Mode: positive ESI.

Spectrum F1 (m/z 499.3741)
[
499.3748 / 100 C27H51N2O6+ (precursor),
293.2121 / 39 C18H29O3+,
243.1690 / 13 C12H23N2O3+,
465.3715 / 13,
156.1021 / 12 C8H14NO2+,
172.0966 / 12 C8H14NO3+,
428.3020 / 12 C23H42NO6+ loss of C4H9N,
481.3650 / 11 C27H49N2O5+ loss of H2O,
463.3530 / 11 C27H47N2O4+ loss of 2 H2O,
392.2798 / 10
]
Tentative composition C27H51N2O6+. RT 4.5 min.

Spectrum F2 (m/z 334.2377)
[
334.2385 / 100 C20H32NO3+ (precursor),
272.2016 / 13 C18H26NO+ loss of C2H6O2,
190.1232 / 5 C12H16NO+ loss of C8H16O2,
162.0915 / 5 C10H12NO+ loss of C10H20O2,
176.1086 / 3 C11H14NO+ loss of C9H18O2,
290.2136 / 3 C18H28NO2+ loss of C2H4O,
204.1355 / 2,
273.2058 / 2,
109.0640 / 2 C7H9O+,
191.1236 / 2
]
C20H32NO3+; most likely C20H31NO3 as [M+H]+. No structure assigned. RT 4.3 min.

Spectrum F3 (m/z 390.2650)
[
390.2647 / 100 C23H36NO4+ (precursor),
272.2012 / 35 C18H26NO+ loss of C5H10O3,
290.2135 / 22 C18H28NO2+ loss of C5H8O2,
273.2043 / 6,
291.2157 / 4,
244.2062 / 3 C17H26N+ loss of C6H10O4,
160.1110 / 3 C11H14N+,
101.0593 / 2 C5H9O2+,
246.1493 / 2 C15H20NO2+ loss of C8H16O2,
232.1318 / 2 C14H18NO2+ loss of C9H18O2
]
C23H36NO4+; most likely C23H35NO4 as [M+H]+. No structure assigned. RT 4.5 min.

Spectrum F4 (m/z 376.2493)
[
376.2491 / 100 C22H34NO4+ (precursor),
272.2023 / 50 C18H26NO+ loss of C4H8O3,
290.2102 / 29 C18H28NO2+ loss of C4H6O2,
200.0725 / 23 C12H10NO2+ loss of C10H24O2,
273.2021 / 10,
273.1014 / 6,
292.1166 / 5,
95.0866 / 5 C7H11+,
175.1483 / 4 C13H19+,
121.1038 / 4
]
Tentative composition C22H34NO4+. RT 4.4 min.

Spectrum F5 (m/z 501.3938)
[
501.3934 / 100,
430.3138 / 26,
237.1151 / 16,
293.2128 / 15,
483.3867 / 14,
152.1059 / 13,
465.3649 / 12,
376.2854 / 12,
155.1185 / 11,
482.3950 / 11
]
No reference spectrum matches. Formula: undetermined. Mass differences fit H2O to 483.3867. RT 4.4 min.

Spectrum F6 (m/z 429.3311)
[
411.3219 / 100 C23H43N2O4+ loss of H2O,
393.3121 / 74 C23H41N2O3+ loss of 2 H2O,
291.1965 / 43,
429.3322 / 41 C23H45N2O5+ (precursor),
86.0966 / 33 C5H12N+,
412.3265 / 30,
103.1228 / 25 C5H15N2+,
394.3092 / 23,
301.1930 / 22,
376.2869 / 18 C23H38NO3+ loss of 2 H2O + NH3
]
C23H45N2O5+; most likely C23H44N2O5 as [M+H]+. No structure assigned. RT 4.4 min.

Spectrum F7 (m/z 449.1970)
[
133.0649 / 100 C9H9O+,
145.0650 / 35 C10H9O+,
171.0816 / 20 C12H11O+,
239.1074 / 17 C16H15O2+,
107.0485 / 13 C7H7O+,
105.0688 / 11 C8H9+,
134.0681 / 10,
265.1204 / 10 C18H17O2+ loss of C9H12O4,
136.0618 / 10,
291.1359 / 9 C20H19O2+ loss of C7H10O4
]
C27H29O6+; most likely C27H28O6 as [M+H]+. No structure assigned. RT 4.4 min.

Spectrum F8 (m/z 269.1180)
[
175.0751 / 100 C11H11O2+ loss of C6H6O,
107.0479 / 19 C7H7O+ loss of C10H10O2,
147.0818 / 13 C10H11O+ loss of C7H6O2,
133.0648 / 13 C9H9O+ loss of C8H8O2,
251.1069 / 11 C17H15O2+ loss of H2O,
123.0797 / 8 C8H11O+ loss of C9H6O2,
128.0639 / 8,
210.0699 / 6,
161.0542 / 6,
121.0646 / 5 C8H9O+ loss of C9H8O2
]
Ion formula C17H17O3+; adduct and structure open. A better scan would help confirm this. RT 4.4 min.

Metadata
Sample origin: Ceratotherium simum simum
Acquired on: maXis
Study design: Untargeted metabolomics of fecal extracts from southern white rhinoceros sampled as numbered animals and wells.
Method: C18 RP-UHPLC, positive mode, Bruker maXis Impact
Extract: methanol
Material: feces
Project: SD Zoo - TheWilds - Maxis
